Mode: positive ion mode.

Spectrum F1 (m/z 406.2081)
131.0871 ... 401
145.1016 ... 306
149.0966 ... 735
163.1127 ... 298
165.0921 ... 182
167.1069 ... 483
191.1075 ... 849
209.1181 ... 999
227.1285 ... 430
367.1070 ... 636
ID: [M+NH4]+ of C18H28O9; probably 12:4+3O fatty acyl hexoside, O=C(O)CC1CCC(=O)C1CC=CCCOC1OC(CO)C(O)C(O)C1O or a near isomer. Class: Fatty Acyls. Estimated probability 0.71. tR 3.2 min.
Possible structures for C18H28O9 [M+NH4]+ (probability): 12:4+3O fatty acyl hexoside, O=C(O)CC1CCC(=O)C1CC=CCCOC1OC(CO)C(O)C(O)C1O: 11% | CC=CC(CC1C(=O)CCC1CC(=O)O)OC1OC(CO)C(O)C(O)C1O: 6% | beta-Glucopyranosyl-11-hydroxyjasmonic acid, CC(C=CCC1C(=O)CCC1CC(=O)O)OC1OC(CO)C(O)C(O)C1O: 4% | O=C(O)CC1CCC(=O)C1CC=CCCOC1C(CO)OC(O)C(O)C1O: 3% | other: 76%
Peak assignments: 131.0871 = C10H11+ | 145.1016 = C11H13+ | 149.0966 = C10H13O+ | 163.1127 = C11H15O+ | 165.0921 = C10H13O2+ | 167.1069 = C10H15O2+ | 191.1075 = C12H15O2+ | 209.1181 = C12H17O3+ (loss of C6H15NO6) | 227.1285 = C12H19O4+ (loss of C6H13NO5)

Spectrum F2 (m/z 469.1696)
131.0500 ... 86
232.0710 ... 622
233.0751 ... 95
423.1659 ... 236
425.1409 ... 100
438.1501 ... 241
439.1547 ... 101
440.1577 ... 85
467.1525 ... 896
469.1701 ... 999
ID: The ion is C20H30NaO11+. This scan alone may not settle the call. tR 3.4 min.

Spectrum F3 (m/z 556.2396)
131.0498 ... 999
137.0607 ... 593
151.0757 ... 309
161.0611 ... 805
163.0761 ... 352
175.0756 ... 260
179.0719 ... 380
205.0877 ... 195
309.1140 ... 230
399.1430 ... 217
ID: [M+NH4]+ of C26H34O12; a weak lead is COc1cc(C(OC2OC(CO)C(O)C(O)C2O)C(CO)Oc2ccc(C=CCO)cc2OC)ccc1O or something close to it. Estimated probability 0.53. tR 3.4 min.
Possible structures for C26H34O12 [M+NH4]+ (probability): Citrusin A, COc1cc(C=CCO)ccc1OC(CO)C(O)c1ccc(OC2OC(CO)C(O)C(O)C2O)c(OC)c1: 30% | COc1ccc(C(OC2OC(CO)C(O)C(O)C2O)C(CO)Oc2ccc(C=CCO)cc2OC)cc1O: 13% | COc1cc(C(OC2OC(CO)C(O)C(O)C2O)C(CO)Oc2ccc(C=CCO)cc2OC)ccc1O: 11% | COc1cc(C(O)C(CO)Oc2ccc(C=CCOC3OC(CO)C(O)C(O)C3O)cc2OC)ccc1O: 7% | COc1cc(C(O)C(COC2OC(CO)C(O)C(O)C2O)Oc2ccc(C=CCO)cc2OC)ccc1O: 7% | other: 32%
Peak assignments: 131.0498 = C9H7O+ | 151.0757 = C9H11O2+ | 161.0611 = C10H9O2+ | 163.0761 = C10H11O2+ | 175.0756 = C11H11O2+ | 179.0719 = C10H11O3+ | 205.0877 = C12H13O3+

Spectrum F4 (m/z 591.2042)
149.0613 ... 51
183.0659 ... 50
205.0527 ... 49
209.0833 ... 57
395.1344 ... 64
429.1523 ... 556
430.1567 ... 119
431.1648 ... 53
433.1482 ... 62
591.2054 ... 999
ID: Best ion formula, uncertain: C27H36NaO13+. Estimated probability 0.61. tR 3.4 min.
Peak assignments: 149.0613 = C9H9O2+ | 183.0659 = C9H11O4+ | 209.0833 = C11H13O4+ | 429.1523 = C21H26NaO8+ (loss of C6H10O5) | 433.1482 = C20H26NaO9+ (loss of C7H10O4) | 591.2054 = C27H36NaO13+ (precursor)

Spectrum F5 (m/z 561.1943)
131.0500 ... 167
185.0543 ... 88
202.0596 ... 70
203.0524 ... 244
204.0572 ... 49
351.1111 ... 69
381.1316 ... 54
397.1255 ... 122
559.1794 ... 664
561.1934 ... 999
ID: Best ion formula, uncertain: C26H34NaO12+. tR 3.6 min.

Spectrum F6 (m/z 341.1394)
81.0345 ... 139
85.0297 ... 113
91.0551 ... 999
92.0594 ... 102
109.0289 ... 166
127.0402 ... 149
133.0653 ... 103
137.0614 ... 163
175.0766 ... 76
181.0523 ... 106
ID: C20H21O5+; most likely C20H20O5 as [M+H]+. No structure assigned. Estimated probability 0.80. tR 3.6 min.
Peak assignments: 81.0345 = C5H5O+ | 85.0297 = C4H5O2+ | 91.0551 = C7H7+ | 109.0289 = C6H5O2+ | 127.0402 = C6H7O3+ | 133.0653 = C9H9O+ | 175.0766 = C11H11O2+ (loss of C9H10O3)

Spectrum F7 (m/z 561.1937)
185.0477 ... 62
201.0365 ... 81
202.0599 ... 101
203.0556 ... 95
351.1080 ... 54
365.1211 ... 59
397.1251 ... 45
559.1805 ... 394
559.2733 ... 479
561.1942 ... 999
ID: Best ion formula, uncertain: C26H34NaO12+. This scan alone may not settle the call. tR 3.6 min.

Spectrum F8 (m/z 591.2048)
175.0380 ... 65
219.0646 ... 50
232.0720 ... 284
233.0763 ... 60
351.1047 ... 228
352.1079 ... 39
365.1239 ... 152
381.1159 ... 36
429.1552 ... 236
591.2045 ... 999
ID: [M+Na]+ of C27H36O13; a weak lead is Citrusin B, COc1cc(C(O)C(CO)Oc2c(OC)cc(C=CCO)cc2OC)ccc1OC1OC(CO)C(O)C(O)C1O or something close to it. Class: Lignan glycosides. Estimated probability 0.58. tR 3.7 min.
Possible structures for C27H36O13 [M+Na]+ (probability): Citrusin B, COc1cc(C(O)C(CO)Oc2c(OC)cc(C=CCO)cc2OC)ccc1OC1OC(CO)C(O)C(O)C1O: 58% | other: 42%
Peak assignments: 175.0380 = C8H8NaO3+ | 219.0646 = C10H12NaO4+ | 232.0720 = C11H13NaO4+• | 351.1047 = C15H20NaO8+ | 381.1159 = C16H22NaO9+ | 429.1552 = C21H26NaO8+ (loss of C6H10O5) | 591.2045 = C27H36NaO13+ (precursor)

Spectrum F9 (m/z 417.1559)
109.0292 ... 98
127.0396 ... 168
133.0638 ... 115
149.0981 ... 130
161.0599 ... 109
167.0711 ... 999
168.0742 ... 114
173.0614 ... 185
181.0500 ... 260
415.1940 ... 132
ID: Best ion formula, uncertain: C22H25O8+. Estimated probability 0.55. tR 3.7 min.
Peak assignments: 109.0292 = C6H5O2+ | 127.0396 = C6H7O3+ | 161.0599 = C10H9O2+ | 167.0711 = C9H11O3+ | 173.0614 = C11H9O2+ | 181.0500 = C9H9O4+

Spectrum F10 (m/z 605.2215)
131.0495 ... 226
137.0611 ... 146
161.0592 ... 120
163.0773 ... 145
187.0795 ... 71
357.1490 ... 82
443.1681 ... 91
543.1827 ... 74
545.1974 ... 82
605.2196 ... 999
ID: C28H38NaO13+; most likely C28H38O13 as [M+Na]+. No structure assigned. This scan alone may not settle the call. Estimated probability 0.74. tR 3.8 min.
Possible structures for C28H38O13 [M+Na]+ (probability): 5,5'-Dimethoxylariciresinol 4-O-glucoside, COc1cc(CC2COC(c3cc(OC)c(OC4OC(CO)C(O)C(O)C4O)c(OC)c3)C2CO)cc(OC)c1O: 23% | Tortoside B (Manglieside E), COc1cc(C2OCC(Cc3cc(OC)c(OC4OC(CO)C(O)C(O)C4O)c(OC)c3)C2CO)cc(OC)c1O: 13% | COc1cc(C2c3cc(OC)c(OC)c(O)c3CC(CO)C2CO)cc(OC)c1OC1OC(CO)C(O)C(O)C1O: 5% | other: 59%
Peak assignments: 131.0495 = C9H7O+ | 161.0592 = C8H10NaO2+ | 163.0773 = C10H11O2+ | 443.1681 = C22H28NaO8+ (loss of C6H10O5) | 605.2196 = C28H38NaO13+ (precursor)

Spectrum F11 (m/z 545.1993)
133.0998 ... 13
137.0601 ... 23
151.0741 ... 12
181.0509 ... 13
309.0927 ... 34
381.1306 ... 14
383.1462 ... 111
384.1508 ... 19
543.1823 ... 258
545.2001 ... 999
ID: Best ion formula, uncertain: C26H34NaO11+. This scan alone may not settle the call. tR 3.8 min.

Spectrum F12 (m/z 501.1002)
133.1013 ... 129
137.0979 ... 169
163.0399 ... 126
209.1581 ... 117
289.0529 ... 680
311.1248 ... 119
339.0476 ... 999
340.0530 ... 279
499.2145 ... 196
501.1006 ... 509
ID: Best ion formula, uncertain: C22H22NaO12+. Estimated probability 0.77. tR 4.0 min.
Peak assignments: 133.1013 = C10H13+ | 137.0979 = C9H13O+ | 163.0399 = C9H7O3+ | 289.0529 = C9H14NaO9+ | 339.0476 = C16H12NaO7+ (loss of C6H10O5) | 501.1006 = C22H22NaO12+ (precursor)

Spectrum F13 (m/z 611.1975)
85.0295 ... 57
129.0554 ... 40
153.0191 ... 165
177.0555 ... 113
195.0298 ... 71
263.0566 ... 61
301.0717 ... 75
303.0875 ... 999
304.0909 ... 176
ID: [M+H]+ of C28H34O15; a weak lead is Hesperidin, COc1ccc(C2CC(=O)c3c(O)cc(OC4OC(COC5OC(C)C(O)C(O)C5O)C(O)C(O)C4O)cc3O2)cc1O or something close to it. Class: Flavonoids. Estimated probability 0.52. tR 4.1 min.
Possible structures for C28H34O15 [M+H]+ (probability): Hesperidin, COc1ccc(C2CC(=O)c3c(O)cc(OC4OC(COC5OC(C)C(O)C(O)C5O)C(O)C(O)C4O)cc3O2)cc1O: 52% | Neohesperidin, COc1ccc(C2CC(=O)c3c(O)cc(OC4OC(CO)C(O)C(O)C4OC4OC(C)C(O)C(O)C4O)cc3O2)cc1O: 15% | other: 33%
Peak assignments: 85.0295 = C4H5O2+ | 129.0554 = C6H9O3+ | 153.0191 = C7H5O4+ | 177.0555 = C10H9O3+ | 195.0298 = C9H7O5+ | 263.0566 = C13H11O6+ | 301.0717 = C16H13O6+ | 303.0875 = C16H15O6+

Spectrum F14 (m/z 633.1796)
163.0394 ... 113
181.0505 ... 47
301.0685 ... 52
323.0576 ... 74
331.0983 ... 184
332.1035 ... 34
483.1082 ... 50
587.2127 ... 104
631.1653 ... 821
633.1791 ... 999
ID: The ion is C28H34NaO15+. This scan alone may not settle the call. tR 4.1 min.

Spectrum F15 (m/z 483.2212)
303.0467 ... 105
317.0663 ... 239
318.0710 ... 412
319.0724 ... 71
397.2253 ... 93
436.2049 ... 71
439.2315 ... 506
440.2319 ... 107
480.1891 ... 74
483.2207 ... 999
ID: The ion is C22H36NaO10+. This scan alone may not settle the call. tR 4.2 min.

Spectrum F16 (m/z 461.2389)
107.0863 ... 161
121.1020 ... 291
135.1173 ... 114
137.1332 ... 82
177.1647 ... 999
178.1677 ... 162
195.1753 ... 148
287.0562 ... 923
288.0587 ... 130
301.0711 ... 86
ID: C22H37O10+; most likely C22H36O10 as [M+H]+. No structure assigned. Estimated probability 0.81. tR 4.3 min.
Peak assignments: 107.0863 = C8H11+ | 121.1020 = C9H13+ | 135.1173 = C10H15+ | 137.1332 = C10H17+ | 177.1647 = C13H21+ | 195.1753 = C13H23O+

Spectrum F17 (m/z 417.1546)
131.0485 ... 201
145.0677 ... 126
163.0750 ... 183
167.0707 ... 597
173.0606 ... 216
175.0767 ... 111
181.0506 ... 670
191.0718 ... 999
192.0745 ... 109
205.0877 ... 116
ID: Best ion formula, uncertain: C22H25O8+. Estimated probability 0.84. tR 4.3 min.
Peak assignments: 167.0707 = C9H11O3+ | 173.0606 = C11H9O2+ | 175.0767 = C11H11O2+ | 181.0506 = C9H9O4+ | 191.0718 = C11H11O3+ | 205.0877 = C12H13O3+

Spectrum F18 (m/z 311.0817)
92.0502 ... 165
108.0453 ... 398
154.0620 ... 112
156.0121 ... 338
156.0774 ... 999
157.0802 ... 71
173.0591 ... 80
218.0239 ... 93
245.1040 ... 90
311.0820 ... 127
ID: [M+H]+ of C12H14N4O4S, probably Sulfadimethoxine, COc1cc(NS(=O)(=O)c2ccc(N)cc2)nc(OC)n1. Class: Benzene and substituted derivatives. Estimated probability 0.79. tR 4.4 min.
Possible structures for C12H14N4O4S [M+H]+ (probability): Sulfadimethoxine, COc1cc(NS(=O)(=O)c2ccc(N)cc2)nc(OC)n1: 79% | sulphamoprine, COc1cc(OC)nc(NS(=O)(=O)c2ccc(N)cc2)n1: 9% | Sulfadoxine, COc1ncnc(NS(=O)(=O)c2ccc(N)cc2)c1OC: 5% | other: 7%
Peak assignments: 92.0502 = C6H6N+ from *c1ccc(N)cc1 | 108.0453 = C6H6NO+ | 154.0620 = C6H8N3O2+ from *Nc1cc(OC)nc(OC)n1 | 156.0121 = C6H6NO2S+ from *S(=O)(=O)c1ccc(N)cc1 | 156.0774 = C6H10N3O2+ from *Nc1cc(OC)nc(OC)n1 | 218.0239 = C6H8N3O4S+ from *S(=O)(=O)Nc1cc(OC)nc(OC)n1 | 245.1040 = C12H13N4O2+ (loss of H2O2S) | 311.0820 = C12H15N4O4S+ (precursor)

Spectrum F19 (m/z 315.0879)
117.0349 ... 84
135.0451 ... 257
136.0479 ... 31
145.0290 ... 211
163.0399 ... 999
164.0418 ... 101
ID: C17H15O6+; most likely C17H14O6 as [M+H]+. No structure assigned. Estimated probability 0.82. tR 5.0 min.
Possible structures for C17H14O6 [M+H]+ (probability): 3,4-Dihydroxycinnamoyl-(Z)-2-(3,4-dihydroxyphenyl)ethenol, O=C(C=Cc1ccc(O)c(O)c1)OC=Cc1ccc(O)c(O)c1: 27% | O=C(C=Cc1ccc(O)c(O)c1)Cc1ccc(O)cc1C(=O)O: 6% | O=C(C=Cc1ccc(O)c(O)c1)OC=Cc1cc(O)cc(O)c1: 4% | other: 63%
Peak assignments: 117.0349 = C8H5O+ (loss of C9H10O5) | 135.0451 = C8H7O2+ (loss of C9H8O4) | 145.0290 = C9H5O2+ (loss of C8H10O4) | 163.0399 = C9H7O3+ (loss of C8H8O3)

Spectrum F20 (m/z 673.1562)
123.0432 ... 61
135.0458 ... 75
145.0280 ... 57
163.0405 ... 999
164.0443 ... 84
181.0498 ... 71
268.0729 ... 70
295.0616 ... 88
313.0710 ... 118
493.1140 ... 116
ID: C35H29O14+; most likely C35H28O14 as [M+H]+. No structure assigned. This scan alone may not settle the call. Estimated probability 0.85. tR 5.3 min.
Peak assignments: 135.0458 = C8H7O2+ | 163.0405 = C9H7O3+ | 181.0498 = C9H9O4+ | 295.0616 = C17H11O5+ | 313.0710 = C17H13O6+ | 493.1140 = C26H21O10+ (loss of C9H8O4)

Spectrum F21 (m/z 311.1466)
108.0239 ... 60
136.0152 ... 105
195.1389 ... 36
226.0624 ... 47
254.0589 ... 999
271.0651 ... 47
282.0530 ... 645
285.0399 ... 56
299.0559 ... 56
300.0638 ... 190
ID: Best ion formula, uncertain: C14H24NaO6+. The call may need more than this one scan. Some main peaks are unassigned, so the spectrum may be mixed. tR 5.5 min.

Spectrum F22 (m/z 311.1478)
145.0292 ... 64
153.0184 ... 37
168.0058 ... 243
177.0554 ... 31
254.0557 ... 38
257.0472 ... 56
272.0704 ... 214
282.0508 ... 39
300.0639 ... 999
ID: Best ion formula, uncertain: C14H24NaO6+. The call may need more than this one scan. Some main peaks are unassigned, so the spectrum may be mixed. tR 5.6 min.

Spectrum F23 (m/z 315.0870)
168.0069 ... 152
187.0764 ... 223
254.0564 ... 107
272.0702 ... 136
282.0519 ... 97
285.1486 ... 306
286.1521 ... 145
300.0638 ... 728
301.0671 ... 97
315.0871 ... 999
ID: C17H15O6+; most likely C17H14O6 as [M+H]+. No structure assigned. Estimated probability 0.78. tR 5.8 min.
Peak assignments: 168.0069 = C7H4O5+• | 187.0764 = C12H11O2+ (loss of C5H4O4) | 272.0702 = C15H12O5+• | 282.0519 = C16H10O5+• | 300.0638 = C16H12O6+• | 315.0871 = C17H15O6+ (precursor)

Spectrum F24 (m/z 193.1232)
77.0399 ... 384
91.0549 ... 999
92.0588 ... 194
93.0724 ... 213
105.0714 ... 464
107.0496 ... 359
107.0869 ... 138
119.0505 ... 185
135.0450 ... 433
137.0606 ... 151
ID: [M+H]+ of C12H16O2; best candidate, uncertain: Senkyunolide A, CCCCC1OC(=O)C2=C1CCC=C2. Estimated probability 0.55. tR 5.9 min.
Possible structures for C12H16O2 [M+H]+ (probability): Senkyunolide A, CCCCC1OC(=O)C2=C1CCC=C2: 55% | 3-butan-2-yl-4,5-dihydro-3H-2-benzofuran-1-one, CCC(C)C1OC(=O)C2=C1CCC=C2: 5% | other: 40%
Peak assignments: 77.0399 = C6H5+ (loss of C6H12O2) | 91.0549 = C7H7+ (loss of C5H10O2) | 105.0714 = C8H9+ (loss of C4H8O2) | 107.0496 = C7H7O+ (loss of C5H10O) | 107.0869 = C8H11+ (loss of C4H6O2) | 119.0505 = C8H7O+ (loss of C4H10O) | 135.0450 = C8H7O2+ (loss of C4H10)

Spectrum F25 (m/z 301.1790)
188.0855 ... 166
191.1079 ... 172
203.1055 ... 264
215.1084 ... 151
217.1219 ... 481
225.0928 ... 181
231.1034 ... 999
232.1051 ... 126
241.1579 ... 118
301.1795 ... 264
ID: Neutral losses: C2H4O2 to 241.1579. tR 6.3 min.

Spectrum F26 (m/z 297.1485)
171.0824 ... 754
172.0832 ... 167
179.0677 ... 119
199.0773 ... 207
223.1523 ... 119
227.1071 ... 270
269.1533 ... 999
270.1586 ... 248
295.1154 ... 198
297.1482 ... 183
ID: Neutral losses: CO to 269.1533. tR 6.4 min.

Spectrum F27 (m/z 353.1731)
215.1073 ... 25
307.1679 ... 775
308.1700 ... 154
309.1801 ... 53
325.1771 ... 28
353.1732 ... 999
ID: C20H26NaO4+; most likely C20H26O4 as [M+Na]+. No structure assigned. Estimated probability 0.78. tR 6.6 min.
Peak assignments: 307.1679 = C19H24NaO2+ (loss of CH2O2) | 353.1732 = C20H26NaO4+ (precursor)

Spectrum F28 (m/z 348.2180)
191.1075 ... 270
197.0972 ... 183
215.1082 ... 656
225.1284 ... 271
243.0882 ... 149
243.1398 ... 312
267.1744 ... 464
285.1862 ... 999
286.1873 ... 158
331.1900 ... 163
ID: [M+NH4]+ of C20H26O4; probably Carnosol, CC(C)c1cc2c(c(O)c1O)C13CCCC(C)(C)C1CC2OC3=O or a near isomer. Estimated probability 0.79. tR 6.6 min.
Possible structures for C20H26O4 [M+NH4]+ (probability): Carnosol, CC(C)c1cc2c(c(O)c1O)C13CCCC(C)(C)C1CC2OC3=O: 48% | CC(C)c1cc(O)c2c(c1O)C1CC3C(C)(C)CCCC23C(=O)O1: 12% | CC(C)c1c(O)cc2c(c1O)C1CC3C(C)(C)CCCC23C(=O)O1: 5% | other: 35%
Peak assignments: 191.1075 = C12H15O2+ (loss of C8H15NO2) | 215.1082 = C14H15O2+ (loss of C6H15NO2) | 243.1398 = C16H19O2+ (loss of C4H11NO2) | 267.1744 = C19H23O+ (loss of CH7NO3) | 285.1862 = C19H25O2+ (loss of CH5NO2) | 331.1900 = C20H27O4+ (loss of NH3)

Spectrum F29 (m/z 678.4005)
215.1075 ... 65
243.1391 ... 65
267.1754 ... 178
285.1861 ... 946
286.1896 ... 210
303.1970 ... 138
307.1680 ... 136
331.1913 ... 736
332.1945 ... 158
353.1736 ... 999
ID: The ion is C40H56NO8+. This ion alone may not settle the call. Estimated probability 0.96. tR 6.7 min.
Peak assignments: 215.1075 = C14H15O2+ | 243.1391 = C16H19O2+ | 267.1754 = C19H23O+ | 285.1861 = C19H25O2+ | 303.1970 = C19H27O3+ | 331.1913 = C20H27O4+

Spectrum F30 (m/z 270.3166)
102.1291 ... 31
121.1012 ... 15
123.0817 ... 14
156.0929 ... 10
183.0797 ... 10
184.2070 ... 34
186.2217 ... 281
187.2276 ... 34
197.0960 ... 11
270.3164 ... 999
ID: The ion is C18H40N+. This scan alone may not settle the call. Estimated probability 0.97. tR 6.7 min.
Peak assignments: 102.1291 = C6H16N+ (loss of C12H24) | 184.2070 = C12H26N+ (loss of C6H14) | 186.2217 = C12H28N+ (loss of C6H12) | 270.3164 = C18H40N+ (precursor)

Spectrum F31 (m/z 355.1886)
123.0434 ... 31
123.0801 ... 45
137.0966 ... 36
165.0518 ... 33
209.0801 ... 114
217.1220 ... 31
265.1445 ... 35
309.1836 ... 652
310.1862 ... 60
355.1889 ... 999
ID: Best ion formula, uncertain: C20H28NaO4+. Estimated probability 0.61. tR 7.1 min.
Peak assignments: 123.0801 = C8H11O+ | 137.0966 = C9H13O+ | 209.0801 = C9H14NaO4+ (loss of C11H14) | 265.1445 = C15H21O4+ (loss of C5H7Na) | 309.1836 = C19H26NaO2+ (loss of CH2O2) | 355.1889 = C20H28NaO4+ (precursor)

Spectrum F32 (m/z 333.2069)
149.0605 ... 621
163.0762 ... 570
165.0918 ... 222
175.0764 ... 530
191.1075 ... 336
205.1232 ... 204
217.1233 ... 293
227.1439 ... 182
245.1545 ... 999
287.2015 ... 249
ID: [M+H]+ of C20H28O4; best candidate, uncertain: Carnosic acid, CC(C)c1cc2c(c(O)c1O)C1(C(=O)O)CCCC(C)(C)C1CC2. Class: Prenol lipids. Estimated probability 0.52. tR 7.1 min.
Possible structures for C20H28O4 [M+H]+ (probability): Carnosic acid, CC(C)c1cc2c(c(O)c1O)C1(C(=O)O)CCCC(C)(C)C1CC2: 52% | CC(C)c1cc(O)c2c(c1O)CCC1C(C)(C)CCCC21C(=O)O: 9% | CC(C)c1cc2c(c(O)c1O)C1(OC=O)CCCC(C)(C)C1CC2: 9% | other: 30%
Peak assignments: 149.0605 = C9H9O2+ (loss of C11H20O2) | 163.0762 = C10H11O2+ (loss of C10H18O2) | 165.0918 = C10H13O2+ (loss of C10H16O2) | 175.0764 = C11H11O2+ (loss of C9H18O2) | 191.1075 = C12H15O2+ (loss of C8H14O2) | 205.1232 = C13H17O2+ (loss of C7H12O2) | 217.1233 = C14H17O2+ (loss of C6H12O2) | 227.1439 = C16H19O+ (loss of C4H10O3) | 245.1545 = C16H21O2+ (loss of C4H8O2) | 287.2015 = C19H27O2+ (loss of CH2O2)

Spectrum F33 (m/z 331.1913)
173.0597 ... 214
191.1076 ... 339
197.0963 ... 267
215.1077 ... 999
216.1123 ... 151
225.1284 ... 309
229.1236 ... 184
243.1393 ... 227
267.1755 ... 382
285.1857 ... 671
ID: [M+H]+ of C20H26O4; a weak lead is CC(C)c1cc(O)c2c(c1O)C1CC3C(C)(C)CCCC23C(=O)O1 or something close to it. Class: Prenol lipids. Estimated probability 0.51. tR 7.4 min.
Possible structures for C20H26O4 [M+H]+ (probability): Carnosol, CC(C)c1cc2c(c(O)c1O)C13CCCC(C)(C)C1CC2OC3=O: 30% | CC(C)c1cc2c(c(O)c1O)C1C3CCC(C)(C)C1CC2OC3=O: 5% | CC(C)c1cc(O)c2c(c1O)C1CC3C(C)(C)CCCC23C(=O)O1: 4% | CC(C)C1=CC(=O)C2=C(CCC3C(C)(C)CCCC23C(=O)O)C1=O: 3% | other: 58%
Peak assignments: 173.0597 = C11H9O2+ (loss of C9H18O2) | 191.1076 = C12H15O2+ (loss of C8H12O2) | 197.0963 = C14H13O+ (loss of C6H14O3) | 215.1077 = C14H15O2+ (loss of C6H12O2) | 225.1284 = C16H17O+ (loss of C4H10O3) | 229.1236 = C15H17O2+ (loss of C5H10O2) | 243.1393 = C16H19O2+ (loss of C4H8O2) | 267.1755 = C19H23O+ (loss of CH2O2 + H2O) | 285.1857 = C19H25O2+ (loss of CH2O2)

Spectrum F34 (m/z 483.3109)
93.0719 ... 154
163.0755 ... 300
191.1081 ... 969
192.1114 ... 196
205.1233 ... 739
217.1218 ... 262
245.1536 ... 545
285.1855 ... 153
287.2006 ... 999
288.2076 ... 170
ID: No annotation. tR 7.6 min.

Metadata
Study organism: Homo sapiens
MS platform: maXis
Extract: ethanol
Material: rosemary
Method: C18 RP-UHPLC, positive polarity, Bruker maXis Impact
Data set: CIAO C18-LC-MS/MS Positive Polarity
